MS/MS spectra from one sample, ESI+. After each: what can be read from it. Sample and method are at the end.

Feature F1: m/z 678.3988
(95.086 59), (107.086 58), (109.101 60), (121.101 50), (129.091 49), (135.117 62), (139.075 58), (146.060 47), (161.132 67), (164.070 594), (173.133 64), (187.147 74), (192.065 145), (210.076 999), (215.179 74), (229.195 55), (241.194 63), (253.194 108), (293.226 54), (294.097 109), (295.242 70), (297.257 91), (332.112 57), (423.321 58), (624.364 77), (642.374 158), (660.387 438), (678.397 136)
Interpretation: Ion formula probably C40H56NO8+. (p = 0.77). Eluted at 378 s.
Assigned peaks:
95.086 C7H11+
107.086 C8H11+
109.101 C8H13+
121.101 C9H13+
129.091 C7H13O2+
135.117 C10H15+
139.075 C8H11O2+
146.060 C9H8NO+
161.132 C12H17+
164.070 C9H10NO2+
173.133 C13H17+
187.147 C14H19+
192.065 C10H10NO3+
210.076 C10H12NO4+
215.179 C16H23+
229.195 C17H25+
241.194 C18H25+
253.194 C19H25+
293.226 C22H29+
294.097 C14H16NO6+
295.242 C22H31+
297.257 C22H33+
332.112 C17H18NO6+
660.387 C40H54NO7+ (H2O lost)
678.397 C40H56NO8+ precursor

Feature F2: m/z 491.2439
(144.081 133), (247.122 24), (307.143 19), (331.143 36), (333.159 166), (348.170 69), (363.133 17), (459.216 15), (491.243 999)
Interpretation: Low-mass fragments fit 144.081 C10H10N+. Formula candidates: C31H31N4O2+ 0.31. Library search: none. Eluted at 387 s.

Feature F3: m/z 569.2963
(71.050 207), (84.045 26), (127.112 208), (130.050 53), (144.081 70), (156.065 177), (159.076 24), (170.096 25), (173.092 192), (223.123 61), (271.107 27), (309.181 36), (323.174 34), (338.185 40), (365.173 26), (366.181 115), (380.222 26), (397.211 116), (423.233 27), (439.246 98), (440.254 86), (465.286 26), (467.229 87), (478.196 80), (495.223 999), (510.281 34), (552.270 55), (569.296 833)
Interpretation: C30H41N4O7+; most likely C30H40N4O7 as [M+H]+. No structure assigned. (p = 0.79). Eluted at 397 s.
Assigned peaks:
71.050 C4H7O+
127.112 C8H15O+
130.050 C5H8NO3+
144.081 C10H10N+
156.065 C7H10NO3+
173.092 C7H13N2O3+
223.123 C15H15N2+
338.185 C20H24N3O2+
366.181 C21H24N3O3+
397.211 C23H29N2O4+
440.254 C25H34N3O4+
467.229 C25H31N4O5+
495.223 C26H31N4O6+ (C4H10O lost)
552.270 C30H38N3O7+ (NH3 lost)
569.296 C30H41N4O7+ precursor

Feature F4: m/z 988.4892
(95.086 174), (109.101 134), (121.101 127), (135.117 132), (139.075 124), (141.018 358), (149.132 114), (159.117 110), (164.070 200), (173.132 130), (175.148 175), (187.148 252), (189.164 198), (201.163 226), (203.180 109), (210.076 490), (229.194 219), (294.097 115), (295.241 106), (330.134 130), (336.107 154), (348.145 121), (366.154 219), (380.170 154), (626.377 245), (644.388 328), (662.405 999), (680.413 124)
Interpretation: Low-mass fragments fit 173.132 C13H17+, 159.117 C12H15+, 149.132 C11H17+, 141.018 C6H5O4+, 139.075 C8H11O2+, 135.117 C10H15+, 121.101 C9H13+, 109.101 C8H13+, 95.086 C7H11+. No formula scored well. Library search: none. Eluted at 405 s.

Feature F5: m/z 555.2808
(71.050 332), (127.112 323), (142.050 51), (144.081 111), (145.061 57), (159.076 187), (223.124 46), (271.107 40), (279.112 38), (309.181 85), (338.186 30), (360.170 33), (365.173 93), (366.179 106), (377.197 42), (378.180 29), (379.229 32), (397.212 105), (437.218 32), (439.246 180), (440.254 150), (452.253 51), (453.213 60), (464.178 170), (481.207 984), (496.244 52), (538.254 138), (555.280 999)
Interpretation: Neutral losses: NH3 to 538.254. Low-mass fragments fit 159.076 C6H11N2O3+, 145.061 C5H9N2O3+, 144.081 C10H10N+, 142.050 C6H8NO3+, 127.112 C8H15O+. No formula scored well. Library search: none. Eluted at 412 s.

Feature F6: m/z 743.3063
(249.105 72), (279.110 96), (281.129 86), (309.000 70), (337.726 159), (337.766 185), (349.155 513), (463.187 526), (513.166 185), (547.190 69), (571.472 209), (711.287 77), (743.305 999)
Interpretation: Ion formula probably C42H47O12+. This scan alone may not settle the call. Eluted at 417 s.

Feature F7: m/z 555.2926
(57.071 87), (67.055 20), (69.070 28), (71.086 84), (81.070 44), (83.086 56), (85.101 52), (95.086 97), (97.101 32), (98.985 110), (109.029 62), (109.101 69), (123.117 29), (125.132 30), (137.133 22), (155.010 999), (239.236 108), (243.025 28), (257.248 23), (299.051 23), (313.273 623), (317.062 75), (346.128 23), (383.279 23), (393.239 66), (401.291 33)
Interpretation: Likely the lipid LPI 16:0 (C25H49O12P, [M+H-H2O]+). (p = 0.72). Eluted at 424 s.
Assigned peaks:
57.071 C4H9+
71.086 C5H11+
81.070 C6H9+
83.086 C6H11+
85.101 C6H13+
95.086 C7H11+
98.985 H4O4P+
109.029 C6H5O2+
109.101 C8H13+
155.010 C3H8O5P+
239.236 C16H31O+
313.273 C19H37O3+
317.062 C9H18O10P+
393.239 C19H38O6P+

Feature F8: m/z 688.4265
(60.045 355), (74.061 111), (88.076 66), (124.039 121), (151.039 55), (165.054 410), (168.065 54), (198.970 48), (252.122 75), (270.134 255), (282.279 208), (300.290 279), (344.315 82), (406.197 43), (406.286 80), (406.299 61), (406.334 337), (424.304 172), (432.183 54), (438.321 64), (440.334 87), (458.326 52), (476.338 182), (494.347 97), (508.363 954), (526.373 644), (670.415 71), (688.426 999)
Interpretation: Ion formula probably C35H62NO12+. (p = 0.65). Eluted at 430 s.
Assigned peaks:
60.045 C2H6NO+
74.061 C3H8NO+
88.076 C4H10NO+
124.039 C6H6NO2+
151.039 C8H7O3+
165.054 C9H9O3+
168.065 C8H10NO3+
252.122 C13H18NO4+
270.134 C13H20NO5+
282.279 C18H36NO+
300.290 C18H38NO2+
344.315 C20H42NO3+
424.304 C24H42NO5+
438.321 C25H44NO5+
476.338 C28H46NO5+
494.347 C28H48NO6+
508.363 C29H50NO6+
526.373 C29H52NO7+
670.415 C35H60NO11+ (H2O lost)
688.426 C35H62NO12+ precursor

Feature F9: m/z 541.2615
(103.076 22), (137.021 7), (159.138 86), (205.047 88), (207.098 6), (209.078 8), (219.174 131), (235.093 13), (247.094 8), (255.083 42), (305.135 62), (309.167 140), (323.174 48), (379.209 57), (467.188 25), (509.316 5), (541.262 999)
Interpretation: Tentatively C=CC1C(OC2OC(CO)C(O)C(O)C2O)OC=C(C(=O)OC)C1CC(OCCCC)OCCCC or a related isomer (C25H42O11, [M+Na]+). (p = 0.63). Eluted at 436 s.
Assigned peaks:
103.076 C5H11O2+
137.021 C5H6NaO3+
159.138 C9H19O2+
205.047 C9H10NaO4+
207.098 C10H16NaO3+
209.078 C9H14NaO4+
219.174 C15H23O+
235.093 C11H16NaO4+
247.094 C12H16NaO4+
255.083 C10H16NaO6+
305.135 C15H22NaO5+
309.167 C15H26NaO5+
379.209 C19H32NaO6+
467.188 C21H32NaO10+ (C4H10O lost)
541.262 C25H42NaO11+ precursor
Possible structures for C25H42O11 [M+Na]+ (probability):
C=CC1C(OC2OC(CO)C(O)C(O)C2O)OC=C(C(=O)OC)C1CC(OCCCC)OCCCC 0.63
CCCCCCCCOC1CC2C(C(=O)OC)=COC(OC3OC(CO)C(O)C(O)C3O)C2C(C)O1 0.03
something else 0.34

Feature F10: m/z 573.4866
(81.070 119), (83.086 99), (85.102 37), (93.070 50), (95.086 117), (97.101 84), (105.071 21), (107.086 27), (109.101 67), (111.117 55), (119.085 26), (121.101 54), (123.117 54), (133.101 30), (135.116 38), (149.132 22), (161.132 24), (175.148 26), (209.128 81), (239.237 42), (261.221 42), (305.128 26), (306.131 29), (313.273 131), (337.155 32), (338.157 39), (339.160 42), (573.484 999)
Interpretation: Ion formula probably C37H65O4+. Eluted at 440 s.
Assigned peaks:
81.070 C6H9+
83.086 C6H11+
85.102 C6H13+
93.070 C7H9+
95.086 C7H11+
97.101 C7H13+
105.071 C8H9+
107.086 C8H11+
109.101 C8H13+
111.117 C8H15+
119.085 C9H11+
121.101 C9H13+
123.117 C9H15+
133.101 C10H13+
135.116 C10H15+
149.132 C11H17+
161.132 C12H17+
175.148 C13H19+
239.237 C16H31O+
261.221 C18H29O+
313.273 C19H37O3+
573.484 C37H65O4+ precursor

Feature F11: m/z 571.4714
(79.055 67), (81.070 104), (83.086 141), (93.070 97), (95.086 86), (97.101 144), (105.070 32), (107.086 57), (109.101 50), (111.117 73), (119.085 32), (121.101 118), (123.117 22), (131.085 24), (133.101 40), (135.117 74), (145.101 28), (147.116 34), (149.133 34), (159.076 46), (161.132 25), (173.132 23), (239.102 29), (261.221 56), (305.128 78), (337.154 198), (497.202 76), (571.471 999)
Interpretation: Low-mass fragments fit 173.132 C13H17+, 161.132 C12H17+, 159.076 C6H11N2O3+, 149.133 C11H17+, 147.116 C11H15+, 145.101 C11H13+, 135.117 C10H15+, 133.101 C10H13+, 131.085 C10H11+, 123.117 C9H15+, 121.101 C9H13+, 119.085 C9H11+, 111.117 C8H15+, 109.101 C8H13+, 107.086 C8H11+, 105.070 C8H9+, 97.101 C7H13+, 95.086 C7H11+. No formula scored well. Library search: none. Eluted at 444 s.

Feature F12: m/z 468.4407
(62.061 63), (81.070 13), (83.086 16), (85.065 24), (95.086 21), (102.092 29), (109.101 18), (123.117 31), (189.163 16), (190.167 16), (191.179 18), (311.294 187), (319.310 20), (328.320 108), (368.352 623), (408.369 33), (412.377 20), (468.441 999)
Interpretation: Tentatively CCCCCCCCCCCCCCCCCC(=O)OCCN1C(C)(C)CC(O)CC1(C)C or a related isomer (C29H57NO3, [M+H]+). Likely class: Fatty Acyls. (p = 0.70). Eluted at 457 s.
Assigned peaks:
62.061 C2H8NO+
102.092 C5H12NO+
123.117 C9H15+
311.294 C20H39O2+
328.320 C20H42NO2+
368.352 C23H46NO2+
468.441 C29H58NO3+ precursor
Possible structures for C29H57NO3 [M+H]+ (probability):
CCCCCCCCCCCCCCCCCC(=O)OCCN1C(C)(C)CC(O)CC1(C)C 0.70
something else 0.30

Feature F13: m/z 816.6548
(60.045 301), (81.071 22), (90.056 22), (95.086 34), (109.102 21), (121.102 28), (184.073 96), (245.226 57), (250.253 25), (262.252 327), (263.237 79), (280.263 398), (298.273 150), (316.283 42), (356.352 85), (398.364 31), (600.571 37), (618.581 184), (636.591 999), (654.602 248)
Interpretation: A weak lead: HexCer 40:1;O4, C46H89NO10, [M+H]+. (p = 0.68). Eluted at 462 s.
Assigned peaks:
60.045 C2H6NO+
245.226 C18H29+
262.252 C18H32N+
263.237 C18H31O+
280.263 C18H34NO+
298.273 C18H36NO2+
356.352 C22H46NO2+
618.581 C40H76NO3+
636.591 C40H78NO4+
654.602 C40H80NO5+

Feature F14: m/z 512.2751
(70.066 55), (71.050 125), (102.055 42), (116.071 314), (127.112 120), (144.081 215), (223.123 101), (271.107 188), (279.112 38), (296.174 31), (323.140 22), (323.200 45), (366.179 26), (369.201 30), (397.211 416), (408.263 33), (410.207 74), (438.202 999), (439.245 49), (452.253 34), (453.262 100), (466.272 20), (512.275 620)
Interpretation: Ion formula probably C28H38N3O6+. (p = 0.68). Eluted at 464 s.
Assigned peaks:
70.066 C4H8N+
71.050 C4H7O+
102.055 C4H8NO2+
116.071 C5H10NO2+
127.112 C8H15O+
144.081 C10H10N+
223.123 C15H15N2+
271.107 C15H15N2O3+
323.200 C22H27O2+
397.211 C23H29N2O4+
410.207 C23H28N3O4+
438.202 C24H28N3O5+ (C4H10O lost)
512.275 C28H38N3O6+ precursor

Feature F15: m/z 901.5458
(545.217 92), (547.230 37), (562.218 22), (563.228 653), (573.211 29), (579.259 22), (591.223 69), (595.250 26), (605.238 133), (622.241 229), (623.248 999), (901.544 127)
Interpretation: Tentatively C=CC1=C(C)C2=NC1=CC1=NC(=C(CC)C1=CO)C=c1[nH]c3c(c1C)C(=O)C(O)(C(=O)OC)C=3C1=NC(=C2)C(C)C1CCC(=O)OCC=C(C)CCCC(C)CCCC(C)CCCC(C)C or a related isomer (C55H72N4O7, [M+H]+). (p = 0.51). Eluted at 465 s.
Assigned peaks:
545.217 C33H29N4O4+
563.228 C33H31N4O5+
591.223 C34H31N4O6+
605.238 C35H33N4O6+
622.241 C35H34N4O7+•
623.248 C35H35N4O7+
901.544 C55H73N4O7+ precursor
Possible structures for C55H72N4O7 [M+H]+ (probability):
C=CC1=C(C)C2=NC1=CC1=NC(=C(CC)C1=CO)C=c1[nH]c3c(c1C)C(=O)C(O)(C(=O)OC)C=3C1=NC(=C2)C(C)C1CCC(=O)OCC=C(C)CCCC(C)CCCC(C)CCCC(C)C 0.51
something else 0.49

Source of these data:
Organism or sample type: Phyla scaberrima
MS platform: Orbitrap Fusion
Material: stem
Setting: botanical garden, adult live plants
Data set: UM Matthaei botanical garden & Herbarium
